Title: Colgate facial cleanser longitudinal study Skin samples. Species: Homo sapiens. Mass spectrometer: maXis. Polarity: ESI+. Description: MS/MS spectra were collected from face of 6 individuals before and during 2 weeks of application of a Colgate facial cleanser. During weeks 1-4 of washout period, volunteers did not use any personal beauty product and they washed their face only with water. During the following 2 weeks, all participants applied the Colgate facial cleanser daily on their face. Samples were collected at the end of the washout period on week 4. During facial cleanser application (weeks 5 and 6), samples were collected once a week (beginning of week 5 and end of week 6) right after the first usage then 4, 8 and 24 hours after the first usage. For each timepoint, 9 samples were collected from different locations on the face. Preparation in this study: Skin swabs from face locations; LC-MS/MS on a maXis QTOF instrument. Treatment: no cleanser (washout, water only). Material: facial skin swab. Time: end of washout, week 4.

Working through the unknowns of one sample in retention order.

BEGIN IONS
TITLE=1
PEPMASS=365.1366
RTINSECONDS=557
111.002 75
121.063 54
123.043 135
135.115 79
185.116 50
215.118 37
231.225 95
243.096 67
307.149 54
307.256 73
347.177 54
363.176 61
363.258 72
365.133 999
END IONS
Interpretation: Ion formula probably C20H22NaO5+. Another ion of the same compound would help confirm this.

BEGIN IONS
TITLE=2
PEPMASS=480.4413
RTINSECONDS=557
169.090 29
198.079 21
198.189 40
209.075 23
221.122 25
226.216 999 C14H28NO+
227.220 106
237.079 25
244.226 281 C14H30NO2+
254.253 23
265.103 28
272.258 53 C16H34NO2+
281.989 24
299.163 27
365.239 21
END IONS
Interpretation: Ion formula probably C30H58NO3+. This scan alone may not settle the call. (p = 0.82)

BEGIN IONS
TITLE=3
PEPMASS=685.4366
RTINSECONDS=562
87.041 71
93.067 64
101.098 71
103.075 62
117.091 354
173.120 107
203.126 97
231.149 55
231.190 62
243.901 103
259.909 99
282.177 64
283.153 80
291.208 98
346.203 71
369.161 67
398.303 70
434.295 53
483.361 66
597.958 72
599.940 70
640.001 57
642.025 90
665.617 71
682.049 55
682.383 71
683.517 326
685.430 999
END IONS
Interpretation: Ion formula probably C42H63NaO4P+. Another ion of the same compound would help confirm this.

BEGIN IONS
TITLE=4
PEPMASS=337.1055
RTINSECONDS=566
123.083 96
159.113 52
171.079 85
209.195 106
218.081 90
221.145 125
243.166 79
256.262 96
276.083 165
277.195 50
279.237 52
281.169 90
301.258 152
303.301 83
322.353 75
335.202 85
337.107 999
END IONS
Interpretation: Ion formula probably C18H18NaO5+. This scan alone may not settle the call.

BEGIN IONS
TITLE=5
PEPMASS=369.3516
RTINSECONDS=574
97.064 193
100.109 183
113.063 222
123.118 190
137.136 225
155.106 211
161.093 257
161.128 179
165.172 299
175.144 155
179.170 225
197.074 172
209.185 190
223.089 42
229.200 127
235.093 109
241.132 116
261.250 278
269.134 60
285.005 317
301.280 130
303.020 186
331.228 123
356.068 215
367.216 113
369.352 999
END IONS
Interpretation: Composition C27H45+; not identified further. This scan alone may not settle the call. Much of the strong signal is not assigned to this ion.

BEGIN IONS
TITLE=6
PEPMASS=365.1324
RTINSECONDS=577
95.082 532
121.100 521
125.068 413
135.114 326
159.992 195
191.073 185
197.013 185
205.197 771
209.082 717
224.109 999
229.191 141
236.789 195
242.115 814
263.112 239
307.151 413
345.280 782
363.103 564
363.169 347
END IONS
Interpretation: Ion formula probably C20H22NaO5+. Another ion of the same compound would help confirm this.

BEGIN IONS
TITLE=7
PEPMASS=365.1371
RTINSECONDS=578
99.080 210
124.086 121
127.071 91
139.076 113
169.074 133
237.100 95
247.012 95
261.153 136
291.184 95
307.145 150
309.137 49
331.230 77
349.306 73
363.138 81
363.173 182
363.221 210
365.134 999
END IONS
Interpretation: Ion formula probably C20H22NaO5+. Another ion of the same compound would help confirm this.

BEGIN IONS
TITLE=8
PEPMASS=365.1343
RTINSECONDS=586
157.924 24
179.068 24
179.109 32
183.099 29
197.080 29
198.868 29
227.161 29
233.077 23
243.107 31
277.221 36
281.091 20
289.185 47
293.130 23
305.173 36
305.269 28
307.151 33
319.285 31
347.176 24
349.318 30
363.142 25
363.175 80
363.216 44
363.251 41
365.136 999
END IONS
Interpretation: Composition C20H22NaO5+; not identified further. Another ion of the same compound would help confirm this.

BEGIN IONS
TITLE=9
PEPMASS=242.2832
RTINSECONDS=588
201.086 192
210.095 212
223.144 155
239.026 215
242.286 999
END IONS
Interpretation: Composition C16H36N+; not identified further.

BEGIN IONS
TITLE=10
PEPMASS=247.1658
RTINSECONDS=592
124.087 999 C6H10N3+
125.086 77
165.117 77
189.126 115
212.170 52
247.166 693 C12H19N6+ precursor
END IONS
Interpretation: Ion formula probably C12H19N6+. (p = 0.62)

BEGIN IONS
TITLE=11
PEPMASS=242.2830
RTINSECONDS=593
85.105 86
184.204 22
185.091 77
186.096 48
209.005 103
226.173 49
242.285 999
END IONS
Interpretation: Ion formula probably C16H36N+.

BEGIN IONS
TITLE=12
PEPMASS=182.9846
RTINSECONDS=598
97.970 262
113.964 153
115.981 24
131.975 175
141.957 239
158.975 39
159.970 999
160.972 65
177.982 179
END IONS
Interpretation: Reads as inorganic or metal-containing ion. (p = 0.80)

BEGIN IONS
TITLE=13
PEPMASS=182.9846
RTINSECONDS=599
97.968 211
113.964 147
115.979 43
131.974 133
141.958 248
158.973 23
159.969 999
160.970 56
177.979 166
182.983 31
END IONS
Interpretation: Reads as inorganic or metal-containing ion. (p = 0.80)

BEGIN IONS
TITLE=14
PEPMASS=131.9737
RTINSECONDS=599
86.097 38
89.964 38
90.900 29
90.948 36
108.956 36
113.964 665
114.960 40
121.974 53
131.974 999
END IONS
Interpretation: Likely iron adduct ion: FeC2H6NO2+. This scan alone may not settle the call. (p = 0.94)

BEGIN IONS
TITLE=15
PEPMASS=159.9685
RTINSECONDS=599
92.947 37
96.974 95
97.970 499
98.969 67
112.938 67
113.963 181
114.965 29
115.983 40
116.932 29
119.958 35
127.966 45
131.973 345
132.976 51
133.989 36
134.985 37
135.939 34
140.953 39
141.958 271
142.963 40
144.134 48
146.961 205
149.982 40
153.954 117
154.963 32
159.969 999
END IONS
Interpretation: Reads as inorganic or metal-containing ion. (p = 0.80)

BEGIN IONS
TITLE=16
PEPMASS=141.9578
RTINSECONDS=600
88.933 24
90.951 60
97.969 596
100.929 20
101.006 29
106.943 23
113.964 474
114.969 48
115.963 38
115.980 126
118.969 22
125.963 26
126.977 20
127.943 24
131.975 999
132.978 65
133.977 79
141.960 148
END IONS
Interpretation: Reads as inorganic or metal-containing ion. (p = 0.80)

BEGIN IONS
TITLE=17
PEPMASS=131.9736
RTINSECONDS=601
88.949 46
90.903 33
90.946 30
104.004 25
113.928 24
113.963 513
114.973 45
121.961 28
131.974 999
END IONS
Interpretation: Likely iron adduct ion: FeC2H6NO2+. (p = 0.96)
